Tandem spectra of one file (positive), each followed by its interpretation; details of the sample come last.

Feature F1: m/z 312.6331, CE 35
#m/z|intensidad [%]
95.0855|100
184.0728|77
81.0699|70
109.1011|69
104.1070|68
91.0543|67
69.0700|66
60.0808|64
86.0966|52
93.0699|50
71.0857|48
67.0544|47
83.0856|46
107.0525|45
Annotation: Small ions: 109.1011 C8H13+, 104.1070 C5H14NO+, 95.0855 C7H11+, 93.0699 C7H9+, 91.0543 C7H7+, 86.0966 C5H12N+, 83.0856 C6H11+, 81.0699 C6H9+, 71.0857 C5H11+, 69.0700 C5H9+, 67.0544 C5H7+, 60.0808 C3H10N+. Formula: undetermined. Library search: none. Eluted at 679 s.

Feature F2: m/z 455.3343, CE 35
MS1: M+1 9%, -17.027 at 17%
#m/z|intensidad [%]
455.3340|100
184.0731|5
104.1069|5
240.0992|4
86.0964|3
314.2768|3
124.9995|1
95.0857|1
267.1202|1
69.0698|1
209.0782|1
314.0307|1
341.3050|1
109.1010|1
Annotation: Small ions: 109.1010 C8H13+, 104.1069 C5H14NO+, 95.0857 C7H11+, 86.0964 C5H12N+, 69.0698 C5H9+. Formula: undetermined. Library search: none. Eluted at 680 s.

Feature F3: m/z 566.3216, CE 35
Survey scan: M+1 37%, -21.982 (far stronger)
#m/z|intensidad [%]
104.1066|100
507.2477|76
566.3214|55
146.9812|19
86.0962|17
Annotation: Tentatively the lipid LPC 20:4 (C28H50NO7P, [M+Na]+). Eluted at 681 s.
Fragment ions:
m/z 566.3214 precursor
m/z 507.2477 C25H41NaO7P+ loss of C3H9N
m/z 146.9812 C2H5NaO4P+
m/z 104.1066 C5H14NO+
m/z 86.0962 C5H12N+

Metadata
Acquired on: Thermo Orbitrap ID-X tribrid
Sample: run type: pooled QC; chromatography: Reversed phase; Thermo Accucore C18 (100 2.1mm, 2.6um); material: Blood (plasma)
Study: Metabolomics of COVID patients
